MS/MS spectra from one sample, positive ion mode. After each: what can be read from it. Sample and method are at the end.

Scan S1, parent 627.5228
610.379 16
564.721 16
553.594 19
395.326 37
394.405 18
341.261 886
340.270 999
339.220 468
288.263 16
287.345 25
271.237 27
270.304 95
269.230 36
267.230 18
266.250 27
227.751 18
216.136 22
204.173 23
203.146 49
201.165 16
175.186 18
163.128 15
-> Ion formula probably C41H69O4+. The selected precursor is its M+2 isotope peak. tR 2689 s.

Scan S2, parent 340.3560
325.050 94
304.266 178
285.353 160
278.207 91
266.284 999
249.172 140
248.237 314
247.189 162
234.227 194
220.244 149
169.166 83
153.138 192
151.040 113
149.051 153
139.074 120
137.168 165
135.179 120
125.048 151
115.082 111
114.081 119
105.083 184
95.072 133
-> Ion formula probably C22H46NO+. Some main peaks are unassigned, so the spectrum may be mixed. tR 2697 s.

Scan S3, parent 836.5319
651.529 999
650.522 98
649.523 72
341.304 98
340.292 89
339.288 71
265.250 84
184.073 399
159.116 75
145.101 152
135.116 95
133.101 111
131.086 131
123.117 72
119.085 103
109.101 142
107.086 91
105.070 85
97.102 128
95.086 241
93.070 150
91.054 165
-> Fragments with one fitting formula: 159.116 C12H15+, 145.101 C11H13+, 133.101 C10H13+, 131.086 C10H11+, 123.117 C9H15+, 119.085 C9H11+, 109.101 C8H13+, 107.086 C8H11+, 105.070 C8H9+, 97.102 C7H13+, 95.086 C7H11+, 93.070 C7H9+, 91.054 C7H7+. Possible markers: 91.054 (benzyl or tropylium). tR 2702 s.

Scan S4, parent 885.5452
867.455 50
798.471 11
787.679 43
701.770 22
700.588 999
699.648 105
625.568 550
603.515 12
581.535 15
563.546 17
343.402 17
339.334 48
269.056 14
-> Ion formula probably C47H82O13P+. This scan alone may not settle the call. tR 2708 s.

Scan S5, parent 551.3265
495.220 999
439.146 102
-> Ion formula C34H48O4P+; adduct and structure open. This scan alone may not settle the call. Some main peaks are unassigned, so the spectrum may be mixed. tR 2711 s.

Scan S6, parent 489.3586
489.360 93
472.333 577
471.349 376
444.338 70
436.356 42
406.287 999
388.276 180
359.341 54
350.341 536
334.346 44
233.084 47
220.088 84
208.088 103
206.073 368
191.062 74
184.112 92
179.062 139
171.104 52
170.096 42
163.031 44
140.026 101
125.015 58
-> Precursor loses NH3 to 472.333, H2O to 471.349. Formula candidates: C30H50ClN2O+ 0.12. tR 2715 s.

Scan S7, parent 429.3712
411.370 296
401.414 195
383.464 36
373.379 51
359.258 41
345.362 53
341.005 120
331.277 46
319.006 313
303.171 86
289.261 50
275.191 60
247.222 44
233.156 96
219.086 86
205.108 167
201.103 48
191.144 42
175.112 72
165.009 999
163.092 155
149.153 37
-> Ion formula C29H49O2+; adduct and structure open. This scan alone may not settle the call. Some main peaks are unassigned, so the spectrum may be mixed. tR 2721 s.

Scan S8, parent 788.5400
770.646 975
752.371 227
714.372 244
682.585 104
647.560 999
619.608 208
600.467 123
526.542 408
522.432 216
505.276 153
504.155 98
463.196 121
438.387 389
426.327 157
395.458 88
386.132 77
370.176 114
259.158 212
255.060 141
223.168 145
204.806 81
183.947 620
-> Ion formula probably C42H79NO10P+. This scan alone may not settle the call. tR 2734 s.

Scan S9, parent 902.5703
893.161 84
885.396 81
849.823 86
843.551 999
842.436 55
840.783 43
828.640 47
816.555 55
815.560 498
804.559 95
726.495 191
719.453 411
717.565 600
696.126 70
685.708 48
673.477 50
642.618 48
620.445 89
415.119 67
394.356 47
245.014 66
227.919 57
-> Ion formula probably C47H85NO13P+. This scan alone may not settle the call. tR 2737 s.

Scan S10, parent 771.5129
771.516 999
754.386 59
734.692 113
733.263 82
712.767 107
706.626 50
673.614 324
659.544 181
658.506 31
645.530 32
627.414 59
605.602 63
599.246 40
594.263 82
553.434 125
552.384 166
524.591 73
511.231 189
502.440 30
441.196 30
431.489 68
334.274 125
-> Ion formula probably C42H76O10P+. Another ion of the same compound would help confirm this. tR 2740 s.

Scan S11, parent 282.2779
282.279 999 C18H36NO+ precursor
265.252 336 C18H33O+
247.242 377 C18H31+
177.163 53
163.148 85
156.138 59 C9H18NO+
149.132 123 C11H17+
142.122 64 C8H16NO+
139.111 50 C9H15O+
135.117 133 C10H15+
128.107 97 C7H14NO+
125.096 58 C8H13O+
123.117 56 C9H15+
121.101 83 C9H13+
114.091 130 C6H12NO+
111.117 116 C8H15+
111.080 60 C7H11O+
109.101 89 C8H13+
100.076 84 C5H10NO+
97.101 162 C7H13+
97.065 48 C6H9O+
95.086 112 C7H11+
-> A weak lead: FA 18:1 amide, C18H35NO, [M+H]+. (p = 0.53). tR 2742 s.

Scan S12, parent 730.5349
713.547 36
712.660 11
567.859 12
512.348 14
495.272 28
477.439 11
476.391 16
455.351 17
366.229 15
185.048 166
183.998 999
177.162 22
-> Ion formula probably C40H77NO8P+. This scan alone may not settle the call. Some main peaks are unassigned, so the spectrum may be mixed. tR 2745 s.

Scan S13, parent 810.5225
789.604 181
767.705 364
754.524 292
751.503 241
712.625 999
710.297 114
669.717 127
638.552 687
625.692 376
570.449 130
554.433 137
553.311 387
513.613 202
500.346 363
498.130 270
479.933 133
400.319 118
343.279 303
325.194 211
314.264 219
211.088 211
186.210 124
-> Ion formula C44H77NO10P+; adduct and structure open. This scan alone may not settle the call. tR 2746 s.

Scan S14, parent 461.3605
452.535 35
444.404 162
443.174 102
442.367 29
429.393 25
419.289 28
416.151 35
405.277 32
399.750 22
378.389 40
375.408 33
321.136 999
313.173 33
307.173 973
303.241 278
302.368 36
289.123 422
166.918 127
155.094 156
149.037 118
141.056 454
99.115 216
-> Ion formula probably C29H49O4+. This scan alone may not settle the call. Some main peaks are unassigned, so the spectrum may be mixed. tR 2747 s.

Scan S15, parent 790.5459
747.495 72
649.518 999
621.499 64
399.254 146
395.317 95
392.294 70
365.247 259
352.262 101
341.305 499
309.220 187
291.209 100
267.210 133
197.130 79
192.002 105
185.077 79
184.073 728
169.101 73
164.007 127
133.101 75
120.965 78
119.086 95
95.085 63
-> Fragments with one fitting formula: 169.101 C13H13+, 133.101 C10H13+, 119.086 C9H11+, 95.085 C7H11+. tR 2750 s.

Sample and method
Organism or sample type: Mus musculus
Acquired on: LTQ Orbitrap Velos
Run details: material: brain cortex; treatment: West Nile virus E218A mutant; extract: MPLEx chloroform/methanol, lipid phase; method: LC-MS/MS lipidomics, positive mode, C18 150 mm; strain: C57BL/6J; time: 6 days
Project: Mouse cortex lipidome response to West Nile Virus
